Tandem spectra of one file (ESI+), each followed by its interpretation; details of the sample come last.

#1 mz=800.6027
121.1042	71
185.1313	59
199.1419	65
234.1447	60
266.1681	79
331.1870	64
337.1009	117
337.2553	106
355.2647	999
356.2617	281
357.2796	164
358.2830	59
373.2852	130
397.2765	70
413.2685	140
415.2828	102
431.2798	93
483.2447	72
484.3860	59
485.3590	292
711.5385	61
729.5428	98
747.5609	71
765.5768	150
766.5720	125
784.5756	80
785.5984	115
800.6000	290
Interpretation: Tentative composition C48H82NO8+. This ion alone may not settle the call. RT = 7.4 min

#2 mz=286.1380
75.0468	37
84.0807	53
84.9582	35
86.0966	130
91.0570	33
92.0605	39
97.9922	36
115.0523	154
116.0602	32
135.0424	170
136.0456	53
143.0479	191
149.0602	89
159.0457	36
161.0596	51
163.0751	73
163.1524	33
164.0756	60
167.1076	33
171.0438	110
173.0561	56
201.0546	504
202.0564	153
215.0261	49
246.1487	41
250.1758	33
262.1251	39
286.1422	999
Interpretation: Small ions: 86.0966 C5H12N+, 84.0807 C5H10N+. Possible markers: 86.0966 (leucine or isoleucine immonium). RT = 4.8 min

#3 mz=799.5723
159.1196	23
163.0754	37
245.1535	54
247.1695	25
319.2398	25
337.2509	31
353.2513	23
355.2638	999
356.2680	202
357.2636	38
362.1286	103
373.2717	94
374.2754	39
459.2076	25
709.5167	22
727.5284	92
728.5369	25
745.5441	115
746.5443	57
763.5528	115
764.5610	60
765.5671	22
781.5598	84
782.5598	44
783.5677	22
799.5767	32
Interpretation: Ion C48H79O9+, likely [M+H]+ of C48H78O9; structure open. Estimated probability 0.87. RT = 6.0 min.
Possible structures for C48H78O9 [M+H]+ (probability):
- 48% CC(CCC(=O)OC1CCC2(C)C(C1)CC(O)C1C2CC(O)C2(C)C(C(C)CCC(=O)O)CCC12)C1CCC2C3C(O)CC4CC(O)CCC4(C)C3CC(O)C12C
- 7% CC(CCC(=O)OC(=O)CCC(C)C1CCC2C3C(O)CC4CC(O)CCC4(C)C3CC(O)C12C)C1CCC2C3C(O)CC4CC(O)CCC4(C)C3CC(O)C12C
- 45% none of these
Annotated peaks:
- 245.1535 = C16H21O2+
- 355.2638 = C24H35O2+
- 727.5284 = C48H71O5+ (loss of H8O4)
- 763.5528 = C48H75O7+ (loss of 2 H2O)
- 781.5598 = C48H77O8+ (loss of H2O)
- 799.5767 = C48H79O9+ (precursor)

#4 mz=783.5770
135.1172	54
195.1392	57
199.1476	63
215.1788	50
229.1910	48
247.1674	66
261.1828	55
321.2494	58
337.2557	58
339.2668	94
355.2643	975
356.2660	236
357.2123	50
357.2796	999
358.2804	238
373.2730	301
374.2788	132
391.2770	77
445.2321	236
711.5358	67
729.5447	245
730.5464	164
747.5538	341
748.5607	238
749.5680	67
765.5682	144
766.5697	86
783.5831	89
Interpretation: Tentatively CC(CCC(=O)O)C1CCC2C3C(O)CC4CC(OC(=O)CCC(C)C5CCC6C7C(O)CC8CC(O)CCC8(C)C7CC(O)C56C)CCC4(C)C3CCC12C or a related isomer (C48H78O8, [M+H]+). Estimated probability 0.51. RT = 6.7 min.
Possible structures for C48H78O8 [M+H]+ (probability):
- 42% CC(CCC(=O)O)C1CCC2C3C(O)CC4CC(OC(=O)CCC(C)C5CCC6C7C(O)CC8CC(O)CCC8(C)C7CC(O)C56C)CCC4(C)C3CCC12C
- 12% CC(CCC(=O)OC1CCC2(C)C(C1)CC(O)C1C2CC(O)C2(C)C(C(C)CCC(=O)O)CCC12)C1CCC2C3CCC4CC(O)CCC4(C)C3CC(O)C12C
- 7% CC(CCC(=O)OC1CCC2(C)C(C1)CC(O)C1C2CC(O)C2(C)C(C(C)CCC(=O)O)CCC12)C1CCC2C3C(O)CC4CC(O)CCC4(C)C3CCC12C
- 39% none of these
Annotated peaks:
- 135.1172 = C10H15+
- 199.1476 = C15H19+
- 215.1788 = C16H23+
- 339.2668 = C24H35O+
- 355.2643 = C24H35O2+
- 357.2796 = C24H37O2+
- 373.2730 = C24H37O3+
- 711.5358 = C48H71O4+ (loss of H8O4)
- 729.5447 = C48H73O5+ (loss of 3 H2O)
- 747.5538 = C48H75O6+ (loss of 2 H2O)
- 748.5607 = C48H76O6+•
- 765.5682 = C48H77O7+ (loss of H2O)
- 783.5831 = C48H79O8+ (precursor)

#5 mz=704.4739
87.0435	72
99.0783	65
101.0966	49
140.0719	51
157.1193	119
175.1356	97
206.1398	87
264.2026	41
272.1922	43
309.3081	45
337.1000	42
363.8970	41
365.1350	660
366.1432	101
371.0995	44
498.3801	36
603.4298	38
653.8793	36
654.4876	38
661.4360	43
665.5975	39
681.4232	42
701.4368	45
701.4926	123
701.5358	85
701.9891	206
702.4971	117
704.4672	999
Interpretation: Small ions: 101.0966 C6H13O+, 87.0435 C4H7O2+. RT = 9.0 min

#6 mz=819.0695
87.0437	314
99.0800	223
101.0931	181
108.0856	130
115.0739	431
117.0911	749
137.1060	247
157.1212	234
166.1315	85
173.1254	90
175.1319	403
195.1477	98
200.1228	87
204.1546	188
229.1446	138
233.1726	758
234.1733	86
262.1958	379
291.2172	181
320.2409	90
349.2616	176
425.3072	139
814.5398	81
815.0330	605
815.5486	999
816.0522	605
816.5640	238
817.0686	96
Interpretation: Small ions: 117.0911 C6H13O2+, 87.0437 C4H7O2+. RT = 9.0 min

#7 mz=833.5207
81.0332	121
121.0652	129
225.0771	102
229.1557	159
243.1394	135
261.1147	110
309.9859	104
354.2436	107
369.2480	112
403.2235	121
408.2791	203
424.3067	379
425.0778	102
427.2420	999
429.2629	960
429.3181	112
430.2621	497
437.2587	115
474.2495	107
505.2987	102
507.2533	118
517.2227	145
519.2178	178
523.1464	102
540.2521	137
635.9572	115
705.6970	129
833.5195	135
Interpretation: Small ions: 121.0652 C8H9O+, 81.0332 C5H5O+. RT = 4.2 min

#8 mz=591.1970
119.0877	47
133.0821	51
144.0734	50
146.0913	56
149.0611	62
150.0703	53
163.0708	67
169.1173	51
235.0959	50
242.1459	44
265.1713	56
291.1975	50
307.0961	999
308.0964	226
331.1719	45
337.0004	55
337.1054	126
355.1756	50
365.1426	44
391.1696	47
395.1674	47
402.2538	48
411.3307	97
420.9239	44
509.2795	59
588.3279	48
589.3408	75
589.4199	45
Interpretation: Tentative composition C34H32NaO8+. A better scan would help confirm this. Estimated probability 0.77. RT = 5.7 min.
Annotated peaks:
- 235.0959 = C13H15O4+
- 307.0961 = C19H15O4+
- 337.1054 = C18H18NaO5+
- 391.1696 = C28H23O2+

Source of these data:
Organism or sample type: Homo sapiens
Instrument: maXis
Study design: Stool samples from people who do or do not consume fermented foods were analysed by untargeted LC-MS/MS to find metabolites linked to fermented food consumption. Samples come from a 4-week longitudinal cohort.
Material: feces
Title: Danone fermentation study
